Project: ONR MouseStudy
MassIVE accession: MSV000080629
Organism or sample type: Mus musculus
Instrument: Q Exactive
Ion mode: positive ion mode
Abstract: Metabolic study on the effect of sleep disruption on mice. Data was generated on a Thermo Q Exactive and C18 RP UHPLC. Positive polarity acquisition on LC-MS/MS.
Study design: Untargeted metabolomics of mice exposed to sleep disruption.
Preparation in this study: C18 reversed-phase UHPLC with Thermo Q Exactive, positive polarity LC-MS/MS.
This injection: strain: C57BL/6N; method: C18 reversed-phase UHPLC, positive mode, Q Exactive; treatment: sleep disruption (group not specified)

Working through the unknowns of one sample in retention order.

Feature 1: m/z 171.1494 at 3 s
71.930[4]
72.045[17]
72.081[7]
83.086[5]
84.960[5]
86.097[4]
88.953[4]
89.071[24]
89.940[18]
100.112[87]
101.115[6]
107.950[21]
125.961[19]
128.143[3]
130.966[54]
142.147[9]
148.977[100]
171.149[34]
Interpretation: Ion C9H19N2O+, likely [M+H]+ of C9H18N2O; structure open. Much of the strong signal is not assigned to this ion.

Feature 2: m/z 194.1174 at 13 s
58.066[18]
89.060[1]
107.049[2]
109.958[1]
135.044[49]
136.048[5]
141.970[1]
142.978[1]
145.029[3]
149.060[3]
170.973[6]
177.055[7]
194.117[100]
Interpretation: [M]+ of C11H16NO2; best candidate, uncertain: (4-carboxyphenyl)methyl-trimethylazanium, C[N+](C)(C)Cc1ccc(C(=O)O)cc1. Confidence 0.55.
Annotated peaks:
- 58.066 C3H8N+
- 107.049 C7H7O+
- 135.044 C8H7O2+
- 149.060 C9H9O2+
- 194.117 precursor
Chance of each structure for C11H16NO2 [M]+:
- (4-carboxyphenyl)methyl-trimethylazanium, C[N+](C)(C)Cc1ccc(C(=O)O)cc1, p=55%
- (3-carboxyphenyl)methyl-trimethylazanium, C[N+](C)(C)Cc1cccc(C(=O)O)c1, p=6%
- not listed, p=39%

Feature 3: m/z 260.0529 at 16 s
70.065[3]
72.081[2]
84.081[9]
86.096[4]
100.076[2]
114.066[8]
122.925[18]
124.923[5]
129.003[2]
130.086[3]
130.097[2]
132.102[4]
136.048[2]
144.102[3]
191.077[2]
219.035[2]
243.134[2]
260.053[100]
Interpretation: Tentative composition C6H15NO8P+. This scan alone may not settle the call.

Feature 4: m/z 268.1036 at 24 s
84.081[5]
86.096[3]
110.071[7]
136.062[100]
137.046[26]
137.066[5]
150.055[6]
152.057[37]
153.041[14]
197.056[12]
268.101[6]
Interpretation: [M+H]+ of C10H13N5O4; best candidate, uncertain: Adenosine, Nc1ncnc2c1ncn2C1OC(CO)C(O)C1O. Confidence 0.65.
Annotated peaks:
- 84.081 C5H10N+
- 110.071 C5H8N3+
- 136.062 C5H6N5+
- 137.046 C5H5N4O+
- 150.055 C8H8NO2+
- 152.057 C5H6N5O+
- 153.041 C5H5N4O2+
- 197.056 C8H9N2O4+
- 268.101 precursor
Chance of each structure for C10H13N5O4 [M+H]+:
- Adenosine, Nc1ncnc2c1ncn2C1OC(CO)C(O)C1O, p=65%
- not listed, p=35%

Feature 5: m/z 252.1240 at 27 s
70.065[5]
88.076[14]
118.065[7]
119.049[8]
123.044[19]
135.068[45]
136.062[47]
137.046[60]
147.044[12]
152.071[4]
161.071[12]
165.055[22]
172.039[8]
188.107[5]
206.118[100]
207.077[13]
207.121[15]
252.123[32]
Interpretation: Ion C13H18NO4+, likely [M+H]+ of C13H17NO4; structure open. Confidence 0.75.
Annotated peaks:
- 70.065 C4H8N+
- 88.076 C4H10NO+
- 118.065 C8H8N+
- 119.049 C8H7O+
- 123.044 C7H7O2+
- 135.068 C8H9NO+•
- 147.044 C9H7O2+
- 152.071 C8H10NO2+
- 165.055 C9H9O3+
- 172.039 C10H6NO2+
- 188.107 C12H14NO+
- 206.118 C12H16NO2+
- 252.123 precursor

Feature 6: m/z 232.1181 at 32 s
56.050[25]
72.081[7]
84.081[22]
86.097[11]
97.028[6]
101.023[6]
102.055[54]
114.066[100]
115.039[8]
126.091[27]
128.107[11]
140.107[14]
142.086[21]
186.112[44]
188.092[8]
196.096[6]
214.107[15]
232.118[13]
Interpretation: Ion C10H18NO5+, likely [M+H]+ of C10H17NO5; structure open. Likely class: Carboxylic acids and derivatives. Confidence 0.81.
Annotated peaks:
- 56.050 C3H6N+
- 72.081 C4H10N+
- 84.081 C5H10N+
- 86.097 C5H12N+
- 97.028 C5H5O2+
- 101.023 C4H5O3+
- 102.055 C4H8NO2+
- 115.039 C5H7O3+
- 126.091 C7H12NO+
- 128.107 C7H14NO+
- 140.107 C8H14NO+
- 142.086 C7H12NO2+
- 186.112 C9H16NO3+
- 188.092 C8H14NO4+
- 196.096 C10H14NO3+
- 214.107 C10H16NO4+
- 232.118 precursor

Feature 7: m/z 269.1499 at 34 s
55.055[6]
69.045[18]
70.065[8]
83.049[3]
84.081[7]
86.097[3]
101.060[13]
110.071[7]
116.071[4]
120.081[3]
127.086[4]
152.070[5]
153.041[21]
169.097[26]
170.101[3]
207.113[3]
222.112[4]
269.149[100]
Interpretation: Tentative composition C13H21N2O4+. The call may need more than this one scan. Confidence 0.58.
Annotated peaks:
- 55.055 C4H7+
- 69.045 C3H5N2+
- 70.065 C4H8N+
- 83.049 C5H7O+
- 84.081 C5H10N+
- 86.097 C5H12N+
- 101.060 C5H9O2+
- 116.071 C5H10NO2+
- 120.081 C8H10N+
- 127.086 C6H11N2O+
- 152.070 C8H10NO2+
- 169.097 C8H13N2O2+
- 207.113 C11H15N2O2+
- 222.112 C12H16NO3+
- 269.149 precursor

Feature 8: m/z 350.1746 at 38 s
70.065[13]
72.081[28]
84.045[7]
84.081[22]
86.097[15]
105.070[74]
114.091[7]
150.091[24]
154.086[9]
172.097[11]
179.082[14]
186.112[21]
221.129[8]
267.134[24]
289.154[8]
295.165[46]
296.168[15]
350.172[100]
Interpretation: Small ions: 105.070 C8H9+, 86.097 C5H12N+, 84.081 C5H10N+, 84.045 C4H6NO+, 72.081 C4H10N+, 70.065 C4H8N+. Commonly read as 86.097 (leucine or isoleucine immonium), 84.081 (lysine or pipecolate immonium), 70.065 (proline immonium), though other structures fit.

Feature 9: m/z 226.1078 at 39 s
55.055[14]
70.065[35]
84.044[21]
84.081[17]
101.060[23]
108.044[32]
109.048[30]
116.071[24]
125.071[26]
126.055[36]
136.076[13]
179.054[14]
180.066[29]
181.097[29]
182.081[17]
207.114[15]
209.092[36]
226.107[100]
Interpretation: Ion C11H16NO4+, likely [M+H]+ of C11H15NO4; structure open. Confidence 0.84.
Annotated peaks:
- 55.055 C4H7+
- 70.065 C4H8N+
- 84.044 C4H6NO+
- 84.081 C5H10N+
- 101.060 C5H9O2+
- 108.044 C6H6NO+
- 116.071 C5H10NO2+
- 126.055 C6H8NO2+
- 136.076 C8H10NO+
- 180.066 C9H10NO3+
- 182.081 C9H12NO3+
- 226.107 precursor

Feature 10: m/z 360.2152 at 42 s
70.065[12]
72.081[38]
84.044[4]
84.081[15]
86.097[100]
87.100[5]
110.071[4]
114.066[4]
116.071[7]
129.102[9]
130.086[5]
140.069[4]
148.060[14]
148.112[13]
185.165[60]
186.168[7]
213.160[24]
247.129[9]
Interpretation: Tentatively Leu-Val-Glu, CC(C)CC(N)C(=O)NC(C(=O)NC(CCC(=O)O)C(=O)O)C(C)C or a related isomer (C16H29N3O6, [M+H]+). Confidence 0.50.
Annotated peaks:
- 70.065 C4H8N+
- 72.081 C4H10N+
- 84.081 C5H10N+
- 86.097 C5H12N+
- 116.071 C5H10NO2+
- 129.102 C6H13N2O+
- 130.086 C6H12NO2+
- 148.060 C5H10NO4+
- 148.112 C10H14N+
- 185.165 C10H21N2O+
- 213.160 C11H21N2O2+
- 247.129 C10H19N2O5+
Chance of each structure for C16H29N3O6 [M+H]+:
- Leu-Val-Glu, CC(C)CC(N)C(=O)NC(C(=O)NC(CCC(=O)O)C(=O)O)C(C)C, p=8%
- Val-Leu-Glu, CC(C)CC(NC(=O)C(N)C(C)C)C(=O)NC(CCC(=O)O)C(=O)O, p=6%
- not listed, p=86%

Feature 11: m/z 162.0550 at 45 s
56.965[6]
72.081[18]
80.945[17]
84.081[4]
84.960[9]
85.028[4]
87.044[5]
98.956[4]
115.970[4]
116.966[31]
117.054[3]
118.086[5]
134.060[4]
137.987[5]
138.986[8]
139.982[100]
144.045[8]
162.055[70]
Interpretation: The ion is C9H8NO2+. This scan alone may not settle the call. Much of the strong signal is not assigned to this ion.

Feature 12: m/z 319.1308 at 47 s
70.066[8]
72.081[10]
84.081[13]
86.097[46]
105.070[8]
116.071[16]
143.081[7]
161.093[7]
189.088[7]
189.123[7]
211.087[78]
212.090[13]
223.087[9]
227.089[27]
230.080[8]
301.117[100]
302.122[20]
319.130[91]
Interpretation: Reads as metal adduct ion. Confidence 0.55.

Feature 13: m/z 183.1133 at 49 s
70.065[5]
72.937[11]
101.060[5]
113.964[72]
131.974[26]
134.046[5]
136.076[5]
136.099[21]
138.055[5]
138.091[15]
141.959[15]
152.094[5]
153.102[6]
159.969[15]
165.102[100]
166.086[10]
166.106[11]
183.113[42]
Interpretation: Tentative composition C9H15N2O2+. This scan alone may not settle the call.

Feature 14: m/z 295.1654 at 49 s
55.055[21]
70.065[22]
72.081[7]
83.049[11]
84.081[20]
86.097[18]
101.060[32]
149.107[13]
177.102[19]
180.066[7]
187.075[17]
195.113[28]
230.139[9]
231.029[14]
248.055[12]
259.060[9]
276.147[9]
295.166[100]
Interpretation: Tentative composition C15H23N2O4+. This scan alone may not settle the call. Confidence 0.86.
Annotated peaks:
- 55.055 C4H7+
- 70.065 C4H8N+
- 72.081 C4H10N+
- 83.049 C5H7O+
- 84.081 C5H10N+
- 86.097 C5H12N+
- 101.060 C5H9O2+
- 149.107 C9H13N2+
- 177.102 C10H13N2O+
- 180.066 C9H10NO3+
- 187.075 C12H11O2+
- 195.113 C10H15N2O2+
- 230.139 C11H20NO4+
- 276.147 C15H20N2O3+•
- 295.166 precursor

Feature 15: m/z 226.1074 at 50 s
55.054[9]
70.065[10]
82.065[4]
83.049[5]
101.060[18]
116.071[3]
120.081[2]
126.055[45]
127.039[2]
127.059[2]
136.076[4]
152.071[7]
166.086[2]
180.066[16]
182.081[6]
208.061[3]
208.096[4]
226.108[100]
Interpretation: Ion C11H16NO4+, likely [M+H]+ of C11H15NO4; structure open. Confidence 0.87.
Annotated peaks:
- 55.054 C4H7+
- 70.065 C4H8N+
- 82.065 C5H8N+
- 83.049 C5H7O+
- 101.060 C5H9O2+
- 116.071 C5H10NO2+
- 120.081 C8H10N+
- 126.055 C6H8NO2+
- 127.039 C6H7O3+
- 136.076 C8H10NO+
- 152.071 C8H10NO2+
- 166.086 C9H12NO2+
- 180.066 C9H10NO3+
- 182.081 C9H12NO3+
- 208.096 C11H14NO3+
- 226.108 precursor
Chance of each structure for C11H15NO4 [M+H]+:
- 5-(3-hydroxy-2-methyl-4-oxo-1-pyridinyl)pentanoic acid, Cc1c(O)c(=O)ccn1CCCCC(=O)O, p=25%
- Cc1cc(O)cc(=O)n1CCCCC(=O)O (in silico), p=4%
- not listed, p=71%
